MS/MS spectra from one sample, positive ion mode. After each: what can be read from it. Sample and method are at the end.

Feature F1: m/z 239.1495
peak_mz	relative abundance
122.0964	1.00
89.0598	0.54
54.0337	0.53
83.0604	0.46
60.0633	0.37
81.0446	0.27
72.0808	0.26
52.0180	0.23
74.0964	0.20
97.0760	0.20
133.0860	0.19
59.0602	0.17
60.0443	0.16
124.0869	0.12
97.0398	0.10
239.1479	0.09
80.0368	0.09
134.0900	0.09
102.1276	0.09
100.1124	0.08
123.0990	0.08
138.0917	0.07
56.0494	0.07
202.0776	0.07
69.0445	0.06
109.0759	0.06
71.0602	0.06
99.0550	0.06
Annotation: Best ion formula, uncertain: C10H23O6+. This spectrum alone may not be enough to confirm it. Much of the strong signal is not assigned to this ion.

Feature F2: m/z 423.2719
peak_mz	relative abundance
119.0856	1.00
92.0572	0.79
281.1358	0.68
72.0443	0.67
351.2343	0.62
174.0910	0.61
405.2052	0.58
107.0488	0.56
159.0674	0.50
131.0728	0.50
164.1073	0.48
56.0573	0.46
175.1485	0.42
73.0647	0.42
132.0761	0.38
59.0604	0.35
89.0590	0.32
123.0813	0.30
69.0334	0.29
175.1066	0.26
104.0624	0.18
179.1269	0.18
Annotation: Small ions: 164.1073 C10H14NO+, 119.0856 C9H11+, 89.0590 C4H9O2+, 73.0647 C4H9O+, 72.0443 C3H6NO+, 69.0334 C4H5O+, 59.0604 C2H7N2+. Possible markers: 89.0590 (polyethylene glycol unit).

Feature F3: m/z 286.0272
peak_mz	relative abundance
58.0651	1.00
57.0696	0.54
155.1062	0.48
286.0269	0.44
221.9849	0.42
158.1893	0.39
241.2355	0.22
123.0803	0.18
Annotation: Small ions: 58.0651 C3H8N+, 57.0696 C4H9+.

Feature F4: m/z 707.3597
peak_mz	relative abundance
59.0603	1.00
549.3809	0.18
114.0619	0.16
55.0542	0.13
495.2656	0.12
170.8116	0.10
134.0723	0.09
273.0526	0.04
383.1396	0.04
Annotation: Small ions: 59.0603 C2H7N2+, 55.0542 C4H7+.

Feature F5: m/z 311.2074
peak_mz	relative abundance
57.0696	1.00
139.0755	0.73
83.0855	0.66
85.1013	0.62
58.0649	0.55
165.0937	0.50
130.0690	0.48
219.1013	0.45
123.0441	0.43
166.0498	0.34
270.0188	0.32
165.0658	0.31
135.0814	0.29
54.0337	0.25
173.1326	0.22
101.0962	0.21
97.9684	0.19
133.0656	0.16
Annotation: Small ions: 101.0962 C6H13O+, 85.1013 C6H13+, 83.0855 C6H11+, 58.0649 C3H8N+, 57.0696 C4H9+, 54.0337 C3H4N+.

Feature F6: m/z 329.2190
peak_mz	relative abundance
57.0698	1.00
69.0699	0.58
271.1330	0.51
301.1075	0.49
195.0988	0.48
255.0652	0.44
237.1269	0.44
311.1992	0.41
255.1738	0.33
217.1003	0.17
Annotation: Small ions: 69.0699 C5H9+, 57.0698 C4H9+.

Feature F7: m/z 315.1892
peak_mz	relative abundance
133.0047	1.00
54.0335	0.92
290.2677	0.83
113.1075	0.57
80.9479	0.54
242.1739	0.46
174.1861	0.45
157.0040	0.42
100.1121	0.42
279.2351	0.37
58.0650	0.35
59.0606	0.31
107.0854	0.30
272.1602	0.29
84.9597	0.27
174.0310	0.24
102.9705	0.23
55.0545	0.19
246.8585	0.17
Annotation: Small ions: 113.1075 C6H13N2+, 107.0854 C8H11+, 100.1121 C6H14N+, 59.0606 C2H7N2+, 58.0650 C3H8N+, 55.0545 C4H7+, 54.0335 C3H4N+.

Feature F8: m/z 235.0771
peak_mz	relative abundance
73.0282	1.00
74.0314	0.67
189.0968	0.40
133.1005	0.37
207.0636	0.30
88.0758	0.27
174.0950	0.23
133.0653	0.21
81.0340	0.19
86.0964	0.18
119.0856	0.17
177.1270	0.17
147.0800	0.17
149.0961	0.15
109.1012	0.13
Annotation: Small ions: 149.0961 C10H13O+, 133.1005 C10H13+, 119.0856 C9H11+, 109.1012 C8H13+, 81.0340 C5H5O+, 73.0282 C3H5O2+.

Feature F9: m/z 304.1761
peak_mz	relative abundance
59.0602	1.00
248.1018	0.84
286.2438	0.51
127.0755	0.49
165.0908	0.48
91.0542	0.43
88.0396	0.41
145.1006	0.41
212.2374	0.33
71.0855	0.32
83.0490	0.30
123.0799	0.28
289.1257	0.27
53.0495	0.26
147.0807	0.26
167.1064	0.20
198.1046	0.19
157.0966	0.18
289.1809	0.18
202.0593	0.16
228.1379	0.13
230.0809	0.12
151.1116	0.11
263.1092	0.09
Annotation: Small ions: 151.1116 C10H15O+, 145.1006 C11H13+, 127.0755 C7H11O2+, 91.0542 C7H7+, 88.0396 C3H6NO2+, 83.0490 C5H7O+, 71.0855 C5H11+, 59.0602 C2H7N2+. Possible markers: 91.0542 (benzyl or tropylium).

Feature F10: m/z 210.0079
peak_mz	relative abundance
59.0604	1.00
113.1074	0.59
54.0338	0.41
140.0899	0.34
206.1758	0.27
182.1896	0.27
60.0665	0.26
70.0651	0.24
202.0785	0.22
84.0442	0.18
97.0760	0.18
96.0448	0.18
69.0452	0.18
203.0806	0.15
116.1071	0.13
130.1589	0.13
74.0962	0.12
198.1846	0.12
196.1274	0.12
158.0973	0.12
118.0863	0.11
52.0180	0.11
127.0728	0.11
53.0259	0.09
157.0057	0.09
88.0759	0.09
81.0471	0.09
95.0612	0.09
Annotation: Small ions: 84.0442 C4H6NO+, 70.0651 C4H8N+, 54.0338 C3H4N+, 52.0180 C3H2N+. Possible markers: 84.0442 (glutamate or glutamine fragment), 70.0651 (proline immonium).

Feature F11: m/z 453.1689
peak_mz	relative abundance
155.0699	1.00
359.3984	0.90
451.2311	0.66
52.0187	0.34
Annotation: Best ion formula, uncertain: C24H30KO6+. Much of the strong signal is not assigned to this ion.

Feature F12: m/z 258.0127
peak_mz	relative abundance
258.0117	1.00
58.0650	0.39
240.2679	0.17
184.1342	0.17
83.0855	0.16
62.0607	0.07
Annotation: Not annotated.

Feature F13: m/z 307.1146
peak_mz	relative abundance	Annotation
132.0655	1.00	C5H10NO3+ (C6H9NO5 lost)
174.0764	0.40	C7H12NO4+ (C4H7NO4 lost)
160.0601	0.37	C6H10NO4+ (C5H9NO4 lost)
102.0551	0.37	C4H8NO2+
191.0544	0.35	C7H11O6+ (C4H8N2O2 lost)
137.0959	0.29	C9H13O+ (C2H6N2O7 lost)
88.0760	0.28	C4H10NO+
146.0818	0.27	C6H12NO3+ (C5H7NO5 lost)
263.0349	0.26
114.1131	0.26
161.0010	0.25
277.0981	0.24
146.9629	0.16
214.9865	0.16
86.0967	0.14	C5H12N+
114.0546	0.14	C5H8NO2+ (C6H11NO6 lost)
156.9912	0.13
221.0303	0.12
171.0820	0.12
109.0646	0.12	C7H9O+ (C4H10N2O7 lost)
194.0961	0.11
115.0869	0.11	C5H11N2O+ (C6H8O7 lost)
199.0309	0.11
59.0491	0.10	C3H7O+
148.0600	0.09	C5H10NO4+ (C6H9NO4 lost)
162.9728	0.08
173.0131	0.08
69.0701	0.08	C5H9+
Annotation: Likely formula C11H18N2O8 ([M+H]+, ion C11H19N2O8+). Class: Carboxylic acids and derivatives.
Candidates for C11H18N2O8 [M+H]+, with the chance of each: O=C(O)CN(CCCN(CC(=O)O)CC(=O)O)CC(=O)O 31%; CC(CN(CC(=O)O)CC(=O)O)N(CC(=O)O)CC(=O)O 19%; O=C(O)CN(CCN(CC(=O)O)CC(=O)CO)CC(=O)O 4%; other 46%

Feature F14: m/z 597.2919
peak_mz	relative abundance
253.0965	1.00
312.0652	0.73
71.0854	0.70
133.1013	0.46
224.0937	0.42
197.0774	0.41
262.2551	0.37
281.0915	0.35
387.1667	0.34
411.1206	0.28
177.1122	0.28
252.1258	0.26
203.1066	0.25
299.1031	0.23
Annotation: Small ions: 133.1013 C10H13+, 71.0854 C5H11+.

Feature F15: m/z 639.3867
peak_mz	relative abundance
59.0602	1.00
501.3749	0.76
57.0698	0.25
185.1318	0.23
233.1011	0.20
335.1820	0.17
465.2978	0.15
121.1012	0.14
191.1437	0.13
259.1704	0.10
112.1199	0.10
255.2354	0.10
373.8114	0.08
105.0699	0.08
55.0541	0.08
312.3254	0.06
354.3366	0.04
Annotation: Small ions: 121.1012 C9H13+, 105.0699 C8H9+, 59.0602 C2H7N2+, 57.0698 C4H9+, 55.0541 C4H7+.
